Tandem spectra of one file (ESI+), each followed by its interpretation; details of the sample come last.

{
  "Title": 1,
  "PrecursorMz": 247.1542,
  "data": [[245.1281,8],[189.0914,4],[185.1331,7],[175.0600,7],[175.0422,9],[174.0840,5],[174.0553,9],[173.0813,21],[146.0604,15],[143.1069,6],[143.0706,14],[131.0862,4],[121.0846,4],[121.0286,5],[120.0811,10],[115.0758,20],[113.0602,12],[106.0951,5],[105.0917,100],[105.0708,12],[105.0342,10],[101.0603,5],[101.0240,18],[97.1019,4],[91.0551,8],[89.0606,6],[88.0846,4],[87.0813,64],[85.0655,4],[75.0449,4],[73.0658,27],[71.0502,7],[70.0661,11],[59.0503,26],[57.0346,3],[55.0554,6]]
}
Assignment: By mass alone: 120.0811 C8H10N+, 105.0917 C5H13O2+, 105.0708 C8H9+, 101.0240 C4H5O3+, 91.0551 C7H7+, 89.0606 C4H9O2+, 87.0813 C5H11O+, 73.0658 C4H9O+, 71.0502 C4H7O+, 70.0661 C4H8N+, 59.0503 C3H7O+, 55.0554 C4H7+. Formula: undetermined. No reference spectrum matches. Retention time: 535 s.

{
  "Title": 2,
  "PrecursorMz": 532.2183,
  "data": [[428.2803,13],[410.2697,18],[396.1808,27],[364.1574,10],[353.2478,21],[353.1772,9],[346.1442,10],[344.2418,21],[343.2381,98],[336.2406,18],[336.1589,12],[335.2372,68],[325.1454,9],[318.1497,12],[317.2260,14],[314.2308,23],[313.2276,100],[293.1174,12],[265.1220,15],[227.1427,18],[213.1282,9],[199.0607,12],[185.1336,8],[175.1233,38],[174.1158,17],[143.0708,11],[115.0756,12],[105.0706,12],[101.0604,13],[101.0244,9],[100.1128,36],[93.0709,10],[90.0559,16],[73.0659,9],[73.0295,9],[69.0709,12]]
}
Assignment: By mass alone: 105.0706 C8H9+, 101.0604 C5H9O2+, 101.0244 C4H5O3+, 100.1128 C6H14N+, 93.0709 C7H9+, 90.0559 C3H8NO2+, 73.0659 C4H9O+, 73.0295 C3H5O2+, 69.0709 C5H9+. Formula: undetermined. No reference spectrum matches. Retention time: 536 s.

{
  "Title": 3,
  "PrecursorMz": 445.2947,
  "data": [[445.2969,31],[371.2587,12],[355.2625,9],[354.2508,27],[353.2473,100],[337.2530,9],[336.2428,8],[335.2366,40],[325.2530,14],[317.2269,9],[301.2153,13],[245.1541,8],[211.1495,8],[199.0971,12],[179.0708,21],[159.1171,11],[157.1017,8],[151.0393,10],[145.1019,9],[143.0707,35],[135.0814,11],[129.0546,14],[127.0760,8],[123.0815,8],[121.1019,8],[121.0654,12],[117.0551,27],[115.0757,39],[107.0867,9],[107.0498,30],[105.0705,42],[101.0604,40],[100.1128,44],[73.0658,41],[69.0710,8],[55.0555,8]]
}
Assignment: Best ion formula, uncertain: C27H41O5+. May be an in-source fragment. Confidence 0.83. Retention time: 537 s.
Peaks:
- 69.0710 = C5H9+
- 73.0658 = C4H9O+
- 101.0604 = C5H9O2+
- 105.0705 = C8H9+
- 107.0498 = C7H7O+
- 107.0867 = C8H11+
- 115.0757 = C6H11O2+
- 117.0551 = C5H9O3+
- 121.0654 = C8H9O+
- 121.1019 = C9H13+
- 123.0815 = C8H11O+
- 127.0760 = C7H11O2+
- 129.0546 = C6H9O3+
- 135.0814 = C9H11O+
- 145.1019 = C11H13+
- 151.0393 = C8H7O3+
- 157.1017 = C12H13+
- 159.1171 = C12H15+
- 179.0708 = C10H11O3+
- 199.0971 = C10H15O4+
- 211.1495 = C16H19+
- 245.1541 = C16H21O2+
- 317.2269 = C24H29+
- 325.2530 = C23H33O+
- 335.2366 = C24H31O+
- 337.2530 = C24H33O+
- 353.2473 = C24H33O2+ (loss of C3H8O3)
- 355.2625 = C24H35O2+ (loss of C3H6O3)
- 371.2587 = C24H35O3+ (loss of C3H6O2)
- 445.2969 = C27H41O5+ (precursor)

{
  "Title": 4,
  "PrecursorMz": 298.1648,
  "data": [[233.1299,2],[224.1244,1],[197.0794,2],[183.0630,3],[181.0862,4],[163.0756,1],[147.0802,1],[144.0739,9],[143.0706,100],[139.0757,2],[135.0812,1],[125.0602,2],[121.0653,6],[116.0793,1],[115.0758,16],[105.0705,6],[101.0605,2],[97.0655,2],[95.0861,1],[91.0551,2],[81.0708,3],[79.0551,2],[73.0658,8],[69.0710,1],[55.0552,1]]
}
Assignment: Likely formula C15H20O5 ([M+NH4]+, ion C15H24NO5+). Confidence 0.86. Retention time: 537 s.
Peaks:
- 73.0658 = C4H9O+
- 105.0705 = C8H9+
- 115.0758 = C6H11O2+
- 121.0653 = C8H9O+

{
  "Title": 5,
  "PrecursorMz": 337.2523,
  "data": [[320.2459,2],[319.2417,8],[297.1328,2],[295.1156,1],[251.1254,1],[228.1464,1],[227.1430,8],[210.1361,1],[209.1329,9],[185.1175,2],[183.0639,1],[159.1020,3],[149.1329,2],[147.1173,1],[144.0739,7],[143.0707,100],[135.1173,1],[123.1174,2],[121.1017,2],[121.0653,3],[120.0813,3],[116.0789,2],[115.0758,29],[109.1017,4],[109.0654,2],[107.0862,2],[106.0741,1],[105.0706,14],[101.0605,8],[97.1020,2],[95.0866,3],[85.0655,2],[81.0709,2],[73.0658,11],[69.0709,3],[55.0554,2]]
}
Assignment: Best ion formula, uncertain: C24H33O+. May be an in-source fragment. Some main peaks are unassigned, so the spectrum may be mixed. Retention time: 538 s.

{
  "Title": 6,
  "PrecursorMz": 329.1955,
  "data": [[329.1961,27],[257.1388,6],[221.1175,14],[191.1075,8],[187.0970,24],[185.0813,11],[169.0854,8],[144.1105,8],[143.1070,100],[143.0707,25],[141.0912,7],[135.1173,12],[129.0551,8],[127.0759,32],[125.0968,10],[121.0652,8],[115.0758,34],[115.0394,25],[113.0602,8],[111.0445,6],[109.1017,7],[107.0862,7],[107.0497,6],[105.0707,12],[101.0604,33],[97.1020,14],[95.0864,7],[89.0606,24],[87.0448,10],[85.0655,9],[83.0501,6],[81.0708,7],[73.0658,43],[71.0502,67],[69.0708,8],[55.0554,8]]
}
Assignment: Tentative formulas, best first: C17H29O6+, score 0.74. Assuming C17H29O6+: fragments: 257.1388 C13H21O5+, 187.0970 C9H15O4+, 185.0813 C9H13O4+, 143.1070 C8H15O2+, 141.0912 C8H13O2+, 135.1173 C10H15+, 129.0551 C6H9O3+, 127.0759 C7H11O2+, 125.0968 C8H13O+, 121.0652 C8H9O+, 115.0758 C6H11O2+, 115.0394 C5H7O3+, 113.0602 C6H9O2+, 111.0445 C6H7O2+, 109.1017 C8H13+, 107.0862 C8H11+, 107.0497 C7H7O+, 105.0707 C8H9+, 101.0604 C5H9O2+, 97.1020 C7H13+, 95.0864 C7H11+, 89.0606 C4H9O2+, 87.0448 C4H7O2+, 85.0655 C5H9O+, 83.0501 C5H7O+, 81.0708 C6H9+, 73.0658 C4H9O+, 71.0502 C4H7O+, 69.0708 C5H9+, 55.0554 C4H7+. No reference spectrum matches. Retention time: 538 s.

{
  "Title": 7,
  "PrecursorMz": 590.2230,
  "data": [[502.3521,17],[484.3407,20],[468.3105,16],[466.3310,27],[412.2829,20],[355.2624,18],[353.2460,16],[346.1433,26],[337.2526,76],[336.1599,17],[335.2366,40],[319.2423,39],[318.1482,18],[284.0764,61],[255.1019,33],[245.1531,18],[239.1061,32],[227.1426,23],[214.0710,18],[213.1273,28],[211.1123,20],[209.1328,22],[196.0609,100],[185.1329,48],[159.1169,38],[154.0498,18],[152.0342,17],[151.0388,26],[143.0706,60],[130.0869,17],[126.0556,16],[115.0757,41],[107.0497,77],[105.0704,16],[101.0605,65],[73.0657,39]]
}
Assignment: Best ion formula, uncertain: C29H36NO12+. Confidence 0.55. Retention time: 539 s.
Peaks:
- 73.0657 = C4H9O+
- 101.0605 = C5H9O2+
- 105.0704 = C8H9+
- 107.0497 = C7H7O+
- 115.0757 = C6H11O2+
- 126.0556 = C6H8NO2+
- 130.0869 = C6H12NO2+
- 151.0388 = C8H7O3+
- 152.0342 = C7H6NO3+
- 154.0498 = C7H8NO3+
- 159.1169 = C12H15+
- 185.1329 = C14H17+
- 196.0609 = C9H10NO4+
- 209.1328 = C16H17+
- 211.1123 = C15H15O+
- 213.1273 = C15H17O+
- 214.0710 = C9H12NO5+
- 227.1426 = C16H19O+
- 239.1061 = C16H15O2+
- 245.1531 = C16H21O2+
- 255.1019 = C16H15O3+
- 284.0764 = C12H14NO7+
- 319.2423 = C24H31+
- 335.2366 = C24H31O+
- 336.1599 = C21H22NO3+
- 337.2526 = C24H33O+
- 346.1433 = C22H20NO3+

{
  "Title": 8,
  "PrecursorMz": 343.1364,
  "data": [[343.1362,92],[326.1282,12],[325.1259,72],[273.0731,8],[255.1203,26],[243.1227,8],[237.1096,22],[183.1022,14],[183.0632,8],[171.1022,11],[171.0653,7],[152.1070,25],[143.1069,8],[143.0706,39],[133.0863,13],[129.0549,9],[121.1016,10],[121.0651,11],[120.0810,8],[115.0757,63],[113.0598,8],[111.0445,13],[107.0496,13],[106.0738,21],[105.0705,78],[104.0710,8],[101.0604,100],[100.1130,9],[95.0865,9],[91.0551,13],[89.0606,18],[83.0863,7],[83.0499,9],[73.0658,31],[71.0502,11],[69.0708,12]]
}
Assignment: Best ion formula, uncertain: C14H24NaO8+. This ion alone may not settle the call. Confidence 0.83. Retention time: 539 s.
Peaks:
- 69.0708 = C5H9+
- 71.0502 = C4H7O+
- 73.0658 = C4H9O+
- 83.0499 = C5H7O+
- 83.0863 = C6H11+
- 89.0606 = C4H9O2+
- 91.0551 = C7H7+
- 95.0865 = C7H11+
- 101.0604 = C5H9O2+
- 105.0705 = C8H9+
- 107.0496 = C7H7O+
- 111.0445 = C6H7O2+
- 113.0598 = C6H9O2+
- 115.0757 = C6H11O2+
- 121.0651 = C8H9O+
- 121.1016 = C9H13+
- 129.0549 = C6H9O3+
- 133.0863 = C6H13O3+
- 143.1069 = C8H15O2+
- 171.0653 = C8H11O4+
- 171.1022 = C9H15O3+
- 183.0632 = C7H12NaO4+
- 183.1022 = C10H15O3+
- 237.1096 = C11H18NaO4+
- 255.1203 = C11H20NaO5+ (loss of C3H4O3)
- 325.1259 = C14H22NaO7+ (loss of H2O)
- 343.1362 = C14H24NaO8+ (precursor)

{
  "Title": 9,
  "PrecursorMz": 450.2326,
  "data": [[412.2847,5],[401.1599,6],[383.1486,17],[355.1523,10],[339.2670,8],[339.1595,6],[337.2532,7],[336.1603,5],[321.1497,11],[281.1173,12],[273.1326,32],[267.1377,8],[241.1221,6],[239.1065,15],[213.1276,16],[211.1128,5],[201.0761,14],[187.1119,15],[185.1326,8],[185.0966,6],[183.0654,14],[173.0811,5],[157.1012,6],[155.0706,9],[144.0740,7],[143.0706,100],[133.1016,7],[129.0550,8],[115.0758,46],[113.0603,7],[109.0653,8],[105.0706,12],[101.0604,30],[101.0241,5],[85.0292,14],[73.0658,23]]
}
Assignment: Best ion formula, uncertain: C20H36NO10+. Confidence 0.56. Retention time: 539 s.
Peaks:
- 73.0658 = C4H9O+
- 85.0292 = C4H5O2+
- 101.0241 = C4H5O3+
- 101.0604 = C5H9O2+
- 105.0706 = C8H9+
- 109.0653 = C7H9O+
- 113.0603 = C6H9O2+
- 115.0758 = C6H11O2+
- 129.0550 = C6H9O3+
- 133.1016 = C10H13+
- 155.0706 = C8H11O3+
- 157.1012 = C12H13+
- 173.0811 = C8H13O4+
- 183.0654 = C9H11O4+
- 185.0966 = C13H13O+
- 185.1326 = C14H17+
- 187.1119 = C13H15O+
- 201.0761 = C9H13O5+
- 211.1128 = C15H15O+
- 213.1276 = C15H17O+
- 239.1065 = C16H15O2+
- 241.1221 = C16H17O2+
- 273.1326 = C13H21O6+

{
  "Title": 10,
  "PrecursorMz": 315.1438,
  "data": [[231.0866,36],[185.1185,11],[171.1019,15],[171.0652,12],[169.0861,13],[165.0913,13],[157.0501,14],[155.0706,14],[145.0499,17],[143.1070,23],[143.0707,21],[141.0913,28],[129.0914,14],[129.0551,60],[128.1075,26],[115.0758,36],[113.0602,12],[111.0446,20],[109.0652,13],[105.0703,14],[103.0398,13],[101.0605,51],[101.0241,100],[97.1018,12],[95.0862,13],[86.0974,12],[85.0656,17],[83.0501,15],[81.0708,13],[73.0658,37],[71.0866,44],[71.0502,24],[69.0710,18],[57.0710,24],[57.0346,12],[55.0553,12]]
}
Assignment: Precursor loses C6H10O4 to 169.0861. By mass alone: 105.0703 C8H9+, 103.0398 C4H7O3+, 101.0605 C5H9O2+, 101.0241 C4H5O3+, 97.1018 C7H13+, 95.0862 C7H11+, 86.0974 C5H12N+, 85.0656 C5H9O+, 83.0501 C5H7O+, 81.0708 C6H9+, 73.0658 C4H9O+, 71.0866 C5H11+, 71.0502 C4H7O+, 69.0710 C5H9+, 57.0710 C4H9+, 57.0346 C3H5O+, 55.0553 C4H7+. Formula: undetermined. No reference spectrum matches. Retention time: 540 s.

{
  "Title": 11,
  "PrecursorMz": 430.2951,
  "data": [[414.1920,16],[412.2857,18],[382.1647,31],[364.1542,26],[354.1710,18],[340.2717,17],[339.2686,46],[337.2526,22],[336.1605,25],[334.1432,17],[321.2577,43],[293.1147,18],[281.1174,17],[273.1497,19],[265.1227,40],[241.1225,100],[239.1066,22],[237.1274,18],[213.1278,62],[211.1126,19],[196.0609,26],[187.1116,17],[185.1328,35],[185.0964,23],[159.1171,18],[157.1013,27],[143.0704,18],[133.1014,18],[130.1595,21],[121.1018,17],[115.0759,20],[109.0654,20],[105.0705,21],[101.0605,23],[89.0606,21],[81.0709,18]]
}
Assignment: Best ion formula, uncertain: C26H40NO4+. Confidence 0.81. Retention time: 540 s.
Peaks:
- 81.0709 = C6H9+
- 101.0605 = C5H9O2+
- 105.0705 = C8H9+
- 109.0654 = C7H9O+
- 115.0759 = C6H11O2+
- 121.1018 = C9H13+
- 130.1595 = C8H20N+
- 133.1014 = C10H13+
- 157.1013 = C12H13+
- 159.1171 = C12H15+
- 185.0964 = C13H13O+
- 185.1328 = C14H17+
- 187.1116 = C13H15O+
- 196.0609 = C9H10NO4+
- 211.1126 = C15H15O+
- 213.1278 = C15H17O+
- 241.1225 = C16H17O2+
- 273.1497 = C17H21O3+
- 321.2577 = C24H33+
- 337.2526 = C24H33O+ (loss of C2H7NO3)
- 339.2686 = C24H35O+ (loss of C2H5NO3)
- 412.2857 = C26H38NO3+ (loss of H2O)

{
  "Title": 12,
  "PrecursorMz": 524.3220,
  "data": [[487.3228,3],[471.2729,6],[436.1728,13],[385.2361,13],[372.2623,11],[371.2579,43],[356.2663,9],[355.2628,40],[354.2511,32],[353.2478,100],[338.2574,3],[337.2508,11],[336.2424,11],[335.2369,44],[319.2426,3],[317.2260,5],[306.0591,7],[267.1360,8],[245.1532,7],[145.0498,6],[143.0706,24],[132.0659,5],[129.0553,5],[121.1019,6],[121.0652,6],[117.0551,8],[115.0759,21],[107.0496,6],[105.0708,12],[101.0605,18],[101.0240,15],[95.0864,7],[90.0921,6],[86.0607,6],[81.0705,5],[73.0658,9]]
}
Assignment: Best ion formula, uncertain: C28H46NO8+. Retention time: 541 s.

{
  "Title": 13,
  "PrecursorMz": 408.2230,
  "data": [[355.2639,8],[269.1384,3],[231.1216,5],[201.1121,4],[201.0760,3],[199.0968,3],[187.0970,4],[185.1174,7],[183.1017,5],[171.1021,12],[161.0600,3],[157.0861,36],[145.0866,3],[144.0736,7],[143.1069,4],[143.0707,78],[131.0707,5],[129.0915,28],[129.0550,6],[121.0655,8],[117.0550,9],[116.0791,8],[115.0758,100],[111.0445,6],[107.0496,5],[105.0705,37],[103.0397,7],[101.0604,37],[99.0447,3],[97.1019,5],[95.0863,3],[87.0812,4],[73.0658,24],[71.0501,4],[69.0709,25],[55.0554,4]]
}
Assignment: Likely formula C18H30O9 ([M+NH4]+, ion C18H34NO9+). Confidence 0.87. Retention time: 541 s.
Peaks:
- 55.0554 = C4H7+
- 69.0709 = C5H9+
- 71.0501 = C4H7O+
- 73.0658 = C4H9O+
- 97.1019 = C7H13+
- 101.0604 = C5H9O2+
- 103.0397 = C4H7O3+
- 105.0705 = C8H9+
- 107.0496 = C7H7O+
- 111.0445 = C6H7O2+
- 115.0758 = C6H11O2+
- 117.0550 = C5H9O3+
- 121.0655 = C8H9O+
- 129.0550 = C6H9O3+
- 129.0915 = C7H13O2+
- 131.0707 = C6H11O3+
- 157.0861 = C8H13O3+
- 171.1021 = C9H15O3+
- 183.1017 = C10H15O3+
- 185.1174 = C10H17O3+

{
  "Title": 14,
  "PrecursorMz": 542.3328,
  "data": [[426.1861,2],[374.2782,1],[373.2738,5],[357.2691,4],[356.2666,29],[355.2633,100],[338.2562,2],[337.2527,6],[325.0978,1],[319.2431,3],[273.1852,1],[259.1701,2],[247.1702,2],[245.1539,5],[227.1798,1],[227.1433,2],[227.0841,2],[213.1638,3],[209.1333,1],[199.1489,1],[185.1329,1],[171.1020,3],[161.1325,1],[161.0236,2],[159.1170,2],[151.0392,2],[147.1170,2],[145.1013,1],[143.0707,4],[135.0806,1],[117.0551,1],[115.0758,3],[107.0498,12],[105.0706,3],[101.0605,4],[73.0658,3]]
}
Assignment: Best ion formula, uncertain: C28H48NO9+. This ion alone may not settle the call. Some main peaks are unassigned, so the spectrum may be mixed. Retention time: 541 s.

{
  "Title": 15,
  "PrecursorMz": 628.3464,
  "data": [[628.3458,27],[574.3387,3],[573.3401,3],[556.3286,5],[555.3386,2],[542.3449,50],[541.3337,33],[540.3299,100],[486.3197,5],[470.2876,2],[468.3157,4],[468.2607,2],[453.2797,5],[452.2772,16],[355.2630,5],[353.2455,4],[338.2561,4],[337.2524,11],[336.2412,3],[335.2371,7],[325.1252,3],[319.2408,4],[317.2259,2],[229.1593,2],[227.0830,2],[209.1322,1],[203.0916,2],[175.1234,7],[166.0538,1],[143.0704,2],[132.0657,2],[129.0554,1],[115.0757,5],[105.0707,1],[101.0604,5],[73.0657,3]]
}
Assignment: Likely formula C33H51NO9 ([M+Na]+, ion C33H51NNaO9+). This ion alone may not settle the call. Confidence 0.76. Retention time: 541 s.
Peaks:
- 101.0604 = C5H9O2+
- 115.0757 = C6H11O2+
- 353.2455 = C22H34NaO2+
- 452.2772 = C26H39NNaO4+
- 486.3197 = C27H45NNaO5+
- 540.3299 = C30H47NNaO6+ (loss of C3H4O3)
- 628.3458 = C33H51NNaO9+ (precursor)

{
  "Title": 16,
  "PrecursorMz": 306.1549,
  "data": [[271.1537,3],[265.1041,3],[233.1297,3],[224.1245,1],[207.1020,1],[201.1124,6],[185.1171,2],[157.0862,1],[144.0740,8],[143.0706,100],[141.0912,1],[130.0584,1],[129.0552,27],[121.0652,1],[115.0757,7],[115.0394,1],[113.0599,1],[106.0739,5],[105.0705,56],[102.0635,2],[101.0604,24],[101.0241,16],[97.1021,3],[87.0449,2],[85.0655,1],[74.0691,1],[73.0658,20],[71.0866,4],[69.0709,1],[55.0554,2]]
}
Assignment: Best ion formula, uncertain: C13H24NO7+. Confidence 0.67. Retention time: 541 s.
Peaks:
- 73.0658 = C4H9O+
- 101.0241 = C4H5O3+
- 101.0604 = C5H9O2+
- 105.0705 = C8H9+
- 115.0757 = C6H11O2+
- 129.0552 = C6H9O3+
- 201.1124 = C10H17O4+

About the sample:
Organism: Fusarium fujikuroi
Acquired on: Q Exactive
Medium: high-nitrogen ICI medium (60 mM NH4NO3)
Material: culture extract
Treatment: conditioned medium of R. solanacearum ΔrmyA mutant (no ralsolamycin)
Study: Fusarium
